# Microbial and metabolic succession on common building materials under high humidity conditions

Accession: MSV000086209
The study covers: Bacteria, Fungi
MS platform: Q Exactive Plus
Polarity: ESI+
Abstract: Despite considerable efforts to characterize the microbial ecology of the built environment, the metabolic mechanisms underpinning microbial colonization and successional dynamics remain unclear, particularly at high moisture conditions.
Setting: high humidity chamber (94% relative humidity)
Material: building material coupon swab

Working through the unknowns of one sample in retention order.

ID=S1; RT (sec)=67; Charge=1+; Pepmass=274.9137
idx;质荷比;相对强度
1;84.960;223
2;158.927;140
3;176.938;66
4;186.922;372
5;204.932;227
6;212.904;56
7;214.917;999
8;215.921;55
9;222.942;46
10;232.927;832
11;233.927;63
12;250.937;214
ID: Likely inorganic or metal-containing ion.

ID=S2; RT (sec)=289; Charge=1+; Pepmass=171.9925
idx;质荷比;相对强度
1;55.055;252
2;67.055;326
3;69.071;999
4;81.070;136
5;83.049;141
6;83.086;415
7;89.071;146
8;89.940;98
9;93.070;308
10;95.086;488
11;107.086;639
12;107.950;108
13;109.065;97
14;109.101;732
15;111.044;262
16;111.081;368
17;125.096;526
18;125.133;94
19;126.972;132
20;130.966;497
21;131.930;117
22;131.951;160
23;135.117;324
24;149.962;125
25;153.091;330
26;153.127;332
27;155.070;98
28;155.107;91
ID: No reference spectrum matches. No formula scored well. Losses from the precursor: CH3NO to 126.972.

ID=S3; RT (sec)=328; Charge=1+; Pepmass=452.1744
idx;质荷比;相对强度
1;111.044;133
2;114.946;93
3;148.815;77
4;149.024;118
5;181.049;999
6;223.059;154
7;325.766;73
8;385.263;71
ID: Likely formula C18H26O12 ([M+NH4]+, ion C18H30NO12+).
Peaks: 111.044 = C6H7O2+; 149.024 = C8H5O3+; 181.049 = C9H9O4+; 223.059 = C11H11O5+

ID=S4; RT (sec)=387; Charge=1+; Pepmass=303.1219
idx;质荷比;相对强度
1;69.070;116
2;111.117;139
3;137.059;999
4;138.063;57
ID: Ion formula probably C17H19O5+.
Candidates for C17H18O5 [M+H]+, with the chance of each: COc1ccc(CCC(=O)c2c(O)cc(C)cc2O)cc1O (14%); 1,3-bis(2-hydroxy-4-methoxyphenyl)propan-1-one, COc1ccc(CCC(=O)c2ccc(OC)cc2O)c(O)c1 (3%); something else (83%)
Peaks: 69.070 = C5H9+; 137.059 = C8H9O2+

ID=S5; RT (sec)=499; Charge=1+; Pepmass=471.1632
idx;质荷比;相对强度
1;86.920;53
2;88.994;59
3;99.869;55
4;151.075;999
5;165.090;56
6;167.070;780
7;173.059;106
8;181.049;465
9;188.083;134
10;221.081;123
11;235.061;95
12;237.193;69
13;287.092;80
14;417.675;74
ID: Ion formula probably C25H27O9+.
Peaks: 151.075 = C9H11O2+; 165.090 = C10H13O2+; 167.070 = C9H11O3+; 173.059 = C11H9O2+; 181.049 = C9H9O4+; 188.083 = C12H12O2+•; 221.081 = C12H13O4+; 287.092 = C16H15O5+

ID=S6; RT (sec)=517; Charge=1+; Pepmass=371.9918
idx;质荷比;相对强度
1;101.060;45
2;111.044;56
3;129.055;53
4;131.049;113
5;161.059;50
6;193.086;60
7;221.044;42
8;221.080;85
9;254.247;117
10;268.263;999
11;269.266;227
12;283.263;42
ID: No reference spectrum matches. No formula scored well. By mass alone: 129.055 C6H9O3+, 111.044 C6H7O2+.

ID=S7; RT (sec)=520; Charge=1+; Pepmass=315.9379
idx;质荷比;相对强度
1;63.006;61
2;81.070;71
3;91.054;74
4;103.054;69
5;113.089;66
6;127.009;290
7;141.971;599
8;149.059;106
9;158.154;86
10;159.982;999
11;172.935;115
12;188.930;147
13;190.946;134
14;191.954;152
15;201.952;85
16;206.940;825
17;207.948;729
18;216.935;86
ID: Likely inorganic or metal-containing ion.

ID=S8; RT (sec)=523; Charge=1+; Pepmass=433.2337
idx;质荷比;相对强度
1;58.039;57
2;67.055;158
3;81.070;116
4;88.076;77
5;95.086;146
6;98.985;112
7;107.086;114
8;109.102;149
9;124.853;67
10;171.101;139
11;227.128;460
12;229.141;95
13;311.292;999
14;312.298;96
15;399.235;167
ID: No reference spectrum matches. No formula scored well. By mass alone: 109.102 C8H13+, 107.086 C8H11+, 95.086 C7H11+, 88.076 C4H10NO+, 81.070 C6H9+, 67.055 C5H7+.

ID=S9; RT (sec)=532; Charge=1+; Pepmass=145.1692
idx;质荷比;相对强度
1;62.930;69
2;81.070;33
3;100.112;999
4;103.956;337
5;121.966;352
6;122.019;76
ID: Likely formula C8H20N2 ([M+H]+, ion C8H21N2+).
Candidates for C8H20N2 [M+H]+, with the chance of each: N,N'-diethylbutane-1,4-diamine, CCNCCCCNCC (32%); something else (68%)
Peaks: 100.112 = C6H14N+

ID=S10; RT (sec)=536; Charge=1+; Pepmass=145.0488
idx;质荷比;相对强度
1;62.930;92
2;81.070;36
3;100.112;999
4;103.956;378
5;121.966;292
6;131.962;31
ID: Ion formula probably C6H9O4+. This spectrum alone may not be enough to confirm it. Much of the strong signal is not assigned to this ion.

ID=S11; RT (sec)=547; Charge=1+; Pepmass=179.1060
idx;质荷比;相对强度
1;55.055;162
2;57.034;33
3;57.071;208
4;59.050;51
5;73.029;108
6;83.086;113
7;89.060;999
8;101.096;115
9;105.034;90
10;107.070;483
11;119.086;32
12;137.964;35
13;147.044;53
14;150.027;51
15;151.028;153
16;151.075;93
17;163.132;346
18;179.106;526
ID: Likely formula C11H14O2 ([M+H]+, ion C11H15O2+).
Peaks: 55.055 = C4H7+; 57.071 = C4H9+; 59.050 = C3H7O+; 73.029 = C3H5O2+; 83.086 = C6H11+; 105.034 = C7H5O+; 151.075 = C9H11O2+; 179.106 = C11H15O2+ (precursor)

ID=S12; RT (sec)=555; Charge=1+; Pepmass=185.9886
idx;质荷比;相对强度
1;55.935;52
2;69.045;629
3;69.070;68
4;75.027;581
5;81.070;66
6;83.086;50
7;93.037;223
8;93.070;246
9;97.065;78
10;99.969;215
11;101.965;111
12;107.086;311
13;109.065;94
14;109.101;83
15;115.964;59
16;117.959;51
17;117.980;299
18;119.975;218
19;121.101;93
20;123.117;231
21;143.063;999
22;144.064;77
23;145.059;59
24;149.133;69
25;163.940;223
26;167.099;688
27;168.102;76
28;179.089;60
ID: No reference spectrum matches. No formula scored well.

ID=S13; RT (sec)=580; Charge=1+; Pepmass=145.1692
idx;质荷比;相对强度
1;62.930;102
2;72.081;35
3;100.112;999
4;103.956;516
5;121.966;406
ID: Likely formula C8H20N2 ([M+H]+, ion C8H21N2+). Much of the strong signal is not assigned to this ion.

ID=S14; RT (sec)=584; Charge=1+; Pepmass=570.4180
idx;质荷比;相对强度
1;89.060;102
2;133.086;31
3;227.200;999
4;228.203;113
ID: [M+NH4]+ of C28H56O10; probably CCCCCCCCCCCC(=O)OCCOCCOCCOCCOCCOCCOCCOCCO or a near isomer.
Candidates for C28H56O10 [M+NH4]+, with the chance of each: CCCCCCCCCCCC(=O)OCCOCCOCCOCCOCCOCCOCCOCCO (76%); something else (24%)
Peaks: 89.060 = C4H9O2+; 227.200 = C14H27O2+

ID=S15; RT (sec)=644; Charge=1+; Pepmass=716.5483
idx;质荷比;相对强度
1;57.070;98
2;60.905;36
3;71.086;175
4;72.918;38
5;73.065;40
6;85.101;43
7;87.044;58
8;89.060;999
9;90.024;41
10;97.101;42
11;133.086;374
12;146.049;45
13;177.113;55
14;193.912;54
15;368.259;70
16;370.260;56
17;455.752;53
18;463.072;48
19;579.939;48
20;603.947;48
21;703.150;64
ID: Tentatively CCCCCCCCCCCCCCOCCOCCOCCOCCOCCOCCOCCOCCOCCOCCOCCO or a related isomer (C36H74O12, [M+NH4]+). Class: Organooxygen compounds.
Candidates for C36H74O12 [M+NH4]+, with the chance of each: CCCCCCCCCCCCCCOCCOCCOCCOCCOCCOCCOCCOCCOCCOCCOCCO (54%); something else (46%)
Peaks: 57.070 = C4H9+; 71.086 = C5H11+; 85.101 = C6H13+; 87.044 = C4H7O2+; 89.060 = C4H9O2+; 97.101 = C7H13+; 133.086 = C6H13O3+; 368.259 = C24H34NO2+; 370.260 = C20H36NO5+
